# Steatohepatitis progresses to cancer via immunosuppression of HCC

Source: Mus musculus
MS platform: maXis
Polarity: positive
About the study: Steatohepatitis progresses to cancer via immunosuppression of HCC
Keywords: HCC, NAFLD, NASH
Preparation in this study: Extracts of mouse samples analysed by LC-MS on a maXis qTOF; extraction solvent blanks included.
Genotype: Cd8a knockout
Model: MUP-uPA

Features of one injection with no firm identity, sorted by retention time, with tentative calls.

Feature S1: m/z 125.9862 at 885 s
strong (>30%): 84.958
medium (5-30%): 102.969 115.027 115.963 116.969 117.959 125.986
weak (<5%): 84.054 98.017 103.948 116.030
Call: Likely inorganic or metal-containing ion. Confidence 0.80.

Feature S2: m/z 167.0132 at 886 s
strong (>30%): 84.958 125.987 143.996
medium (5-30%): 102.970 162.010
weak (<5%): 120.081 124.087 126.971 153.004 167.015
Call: Likely inorganic or metal-containing ion. Confidence 0.80.

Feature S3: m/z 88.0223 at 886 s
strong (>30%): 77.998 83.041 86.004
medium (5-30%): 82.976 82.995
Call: Ion formula C3H6NS+; adduct and structure open. A better scan would help confirm this.

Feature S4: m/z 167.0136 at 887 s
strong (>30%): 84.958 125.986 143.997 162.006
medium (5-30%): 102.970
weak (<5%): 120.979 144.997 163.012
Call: Likely inorganic or metal-containing ion. Confidence 0.80.

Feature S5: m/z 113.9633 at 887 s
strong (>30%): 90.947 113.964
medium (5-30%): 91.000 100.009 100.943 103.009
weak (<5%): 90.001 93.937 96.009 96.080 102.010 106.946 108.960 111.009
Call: Likely inorganic or metal-containing ion. Confidence 0.80.

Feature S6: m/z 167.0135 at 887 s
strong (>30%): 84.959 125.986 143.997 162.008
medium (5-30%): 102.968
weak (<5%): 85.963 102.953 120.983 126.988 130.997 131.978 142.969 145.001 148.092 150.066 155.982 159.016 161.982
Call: Likely inorganic or metal-containing ion. Confidence 0.80.

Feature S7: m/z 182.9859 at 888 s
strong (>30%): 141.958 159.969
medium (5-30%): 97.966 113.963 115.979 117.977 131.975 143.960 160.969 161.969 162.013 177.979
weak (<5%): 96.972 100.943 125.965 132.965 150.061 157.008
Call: Likely inorganic or metal-containing ion. Confidence 0.80.

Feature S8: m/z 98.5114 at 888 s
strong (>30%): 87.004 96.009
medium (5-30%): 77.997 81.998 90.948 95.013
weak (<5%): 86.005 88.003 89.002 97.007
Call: No confident formula. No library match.
